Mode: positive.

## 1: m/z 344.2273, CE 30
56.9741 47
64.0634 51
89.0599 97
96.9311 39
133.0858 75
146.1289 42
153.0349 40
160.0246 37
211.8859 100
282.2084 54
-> Peaks explained: 133.0858 C6H13O3+, 89.0599 C4H9O2+. Best ion formula, uncertain: C14H34NO8+. Some main peaks are unassigned, so the spectrum may be mixed. RT 1.9 min.

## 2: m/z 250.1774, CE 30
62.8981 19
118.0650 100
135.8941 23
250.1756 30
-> Ion formula C13H25NNaO2+; adduct and structure open. Another ion of the same compound would help confirm this. The spectrum may be mixed. RT 1.9 min.

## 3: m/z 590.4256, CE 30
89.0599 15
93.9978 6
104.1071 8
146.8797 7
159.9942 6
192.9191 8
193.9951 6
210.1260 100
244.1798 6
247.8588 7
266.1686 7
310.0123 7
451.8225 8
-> [M+NH4]+ of C31H56O9; best candidate, uncertain: CCCCCCCCCc1ccc(OCCOCCOCCOCCOCCOCCOCCOCCO)cc1. A better scan would help confirm this. RT 1.9 min.
Candidates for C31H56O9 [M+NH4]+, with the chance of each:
  56% CCCCCCCCCc1ccc(OCCOCCOCCOCCOCCOCCOCCOCCO)cc1
  44% something else

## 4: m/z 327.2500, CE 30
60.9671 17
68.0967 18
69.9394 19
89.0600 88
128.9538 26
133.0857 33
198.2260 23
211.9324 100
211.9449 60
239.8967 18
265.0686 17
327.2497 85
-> Low-mass fragments fit 133.0857 C6H13O3+, 89.0600 C4H9O2+. Commonly read as 133.0857 (polyethylene glycol unit), 89.0600 (polyethylene glycol unit), though other structures fit. Formula: undetermined. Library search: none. RT 1.9 min.

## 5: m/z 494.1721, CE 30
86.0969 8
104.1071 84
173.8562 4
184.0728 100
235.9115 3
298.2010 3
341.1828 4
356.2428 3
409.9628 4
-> Low-mass fragments fit 104.1071 C5H14NO+, 86.0969 C5H12N+. Commonly read as 104.1071 (choline), though other structures fit. Formula: undetermined. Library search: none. The spectrum may be mixed. RT 1.9 min.

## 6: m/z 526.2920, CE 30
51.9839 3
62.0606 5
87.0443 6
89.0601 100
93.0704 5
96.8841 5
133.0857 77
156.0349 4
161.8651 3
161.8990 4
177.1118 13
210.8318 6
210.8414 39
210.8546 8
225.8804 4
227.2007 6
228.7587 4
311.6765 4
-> Low-mass fragments fit 133.0857 C6H13O3+, 89.0601 C4H9O2+, 87.0443 C4H7O2+, 62.0606 C2H8NO+. Commonly read as 133.0857 (polyethylene glycol unit), 89.0601 (polyethylene glycol unit), though other structures fit. Formula: undetermined. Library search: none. The spectrum may be mixed. RT 2.0 min.

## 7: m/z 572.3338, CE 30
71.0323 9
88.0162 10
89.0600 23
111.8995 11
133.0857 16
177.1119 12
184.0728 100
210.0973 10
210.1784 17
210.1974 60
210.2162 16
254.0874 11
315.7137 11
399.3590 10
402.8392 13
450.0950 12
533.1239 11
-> Low-mass fragments fit 133.0857 C6H13O3+, 89.0600 C4H9O2+. Commonly read as 133.0857 (polyethylene glycol unit), 89.0600 (polyethylene glycol unit), though other structures fit. Formula: undetermined. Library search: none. RT 2.0 min.

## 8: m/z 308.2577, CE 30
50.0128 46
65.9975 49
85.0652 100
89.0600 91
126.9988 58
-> Fragments: 85.0652 C5H9O+, 65.9975 C3NO+. Best ion formula, uncertain: C19H34NO2+. The spectrum may be mixed. RT 2.0 min.

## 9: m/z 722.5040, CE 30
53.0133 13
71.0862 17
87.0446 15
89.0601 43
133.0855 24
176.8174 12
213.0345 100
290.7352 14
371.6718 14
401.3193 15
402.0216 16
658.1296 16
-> Best ion formula, uncertain: C37H72NO12+. The call may need more than this one scan. RT 2.0 min.
Candidates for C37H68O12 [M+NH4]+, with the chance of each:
  10% CCCCCCCCCc1ccc(OCCOCCOCCOCCOCCOCCOCCOCCOCCOCCOCCO)cc1
  90% something else

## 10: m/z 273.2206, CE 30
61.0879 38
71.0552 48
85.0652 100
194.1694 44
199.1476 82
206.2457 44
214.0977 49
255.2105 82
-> Precursor loses H2O to 255.2105. Main product ions: 255.2105 C19H27+, 199.1476 C15H19+, 85.0652 C5H9O+. Best ion formula, uncertain: C19H29O+. RT 2.0 min.

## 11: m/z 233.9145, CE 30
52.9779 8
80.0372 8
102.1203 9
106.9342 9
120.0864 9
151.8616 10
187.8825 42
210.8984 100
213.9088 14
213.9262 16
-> Reads as inorganic or metal-containing ion. RT 2.0 min.

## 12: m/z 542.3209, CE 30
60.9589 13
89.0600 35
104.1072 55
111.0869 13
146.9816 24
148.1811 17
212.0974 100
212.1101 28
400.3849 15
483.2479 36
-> Precursor loses C3H9N to 483.2479. Fragments: 483.2479 C23H41NaO7P+, 146.9816 C2H5NaO4P+, 104.1072 C5H14NO+. Best ion formula, uncertain: C26H50NNaO7P+. RT 2.0 min.

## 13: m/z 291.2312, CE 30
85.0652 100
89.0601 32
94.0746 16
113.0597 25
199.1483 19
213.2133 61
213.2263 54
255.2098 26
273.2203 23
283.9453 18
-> Precursor loses H2O to 273.2203, 2 H2O to 255.2098. Fragment formulas: 113.0597 C6H9O2+, 85.0652 C5H9O+. Best ion formula, uncertain: C19H31O2+. RT 2.1 min.

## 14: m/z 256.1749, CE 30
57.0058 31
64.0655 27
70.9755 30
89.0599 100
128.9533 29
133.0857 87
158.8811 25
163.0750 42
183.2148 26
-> Assigned ions: 133.0857 C6H13O3+, 89.0599 C4H9O2+. [M+NH4]+ of C10H22O6; best candidate, uncertain: pentaethylene glycol, OCCOCCOCCOCCOCCO. RT 2.1 min.

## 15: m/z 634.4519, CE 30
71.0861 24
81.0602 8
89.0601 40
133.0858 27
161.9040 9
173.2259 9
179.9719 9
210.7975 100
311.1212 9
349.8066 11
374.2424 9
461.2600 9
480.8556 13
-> Fragment formulas: 133.0858 C6H13O3+, 89.0601 C4H9O2+. Ion formula C33H64NO10+; adduct and structure open. Some main peaks are unassigned, so the spectrum may be mixed. RT 2.1 min.

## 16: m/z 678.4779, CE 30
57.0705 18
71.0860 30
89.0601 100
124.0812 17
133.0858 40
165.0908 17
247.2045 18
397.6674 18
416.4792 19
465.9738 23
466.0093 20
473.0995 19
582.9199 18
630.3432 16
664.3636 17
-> Fragment formulas: 165.0908 C10H13O2+, 133.0858 C6H13O3+, 89.0601 C4H9O2+, 71.0860 C5H11+, 57.0705 C4H9+. C35H68NO11+; most likely C35H64O11 as [M+NH4]+. No structure assigned. RT 2.1 min.
Candidates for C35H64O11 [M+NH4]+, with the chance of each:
  38% CCCCCCCCCc1ccc(OCCOCCOCCOCCOCCOCCOCCOCCOCCOCCO)cc1
  62% something else

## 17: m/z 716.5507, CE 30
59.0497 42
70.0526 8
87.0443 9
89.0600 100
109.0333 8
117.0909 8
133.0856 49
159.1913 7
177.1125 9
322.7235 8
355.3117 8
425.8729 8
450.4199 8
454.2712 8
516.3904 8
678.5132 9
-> Main product ions: 177.1125 C8H17O4+, 133.0856 C6H13O3+, 117.0909 C6H13O2+, 89.0600 C4H9O2+, 87.0443 C4H7O2+, 59.0497 C3H7O+. C36H78NO12+; most likely C36H74O12 as [M+NH4]+. No structure assigned. Likely class: Organooxygen compounds. RT 2.1 min.
Candidates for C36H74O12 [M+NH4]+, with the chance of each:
  30% CCCCCCCCCCCCCCOCCOCCOCCOCCOCCOCCOCCOCCOCCOCCOCCO
  70% something else

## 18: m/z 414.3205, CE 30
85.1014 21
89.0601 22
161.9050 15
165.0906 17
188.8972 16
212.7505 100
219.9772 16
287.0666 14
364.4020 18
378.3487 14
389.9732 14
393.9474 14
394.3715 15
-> Low-mass fragments fit 89.0601 C4H9O2+, 85.1014 C6H13+. Commonly read as 89.0601 (polyethylene glycol unit), though other structures fit. Formula: undetermined. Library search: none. RT 2.1 min.

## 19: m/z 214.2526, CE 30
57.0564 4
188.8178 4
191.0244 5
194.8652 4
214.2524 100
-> Best ion formula, uncertain: C14H32N+. RT 2.2 min.

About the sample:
MS platform: Thermo Q Exactive HF-X Orbitrap
Preparation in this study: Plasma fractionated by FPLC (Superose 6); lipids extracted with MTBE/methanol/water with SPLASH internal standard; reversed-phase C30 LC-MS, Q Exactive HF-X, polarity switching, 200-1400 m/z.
Method: reversed phase C30, polarity switching
Run type: pooled QC
Run details: material: Blood (plasma); sec fraction: QC Pool; chromatography: Reversed phase; Thermo Accucore C30 (150 x 2.1 mm, 2.6 µm)
Study: Lipidomics characterization from plasma VLDL fractions isolated from human PNPLA3 wild type and human PNPLA3(I148M) knock in mice.
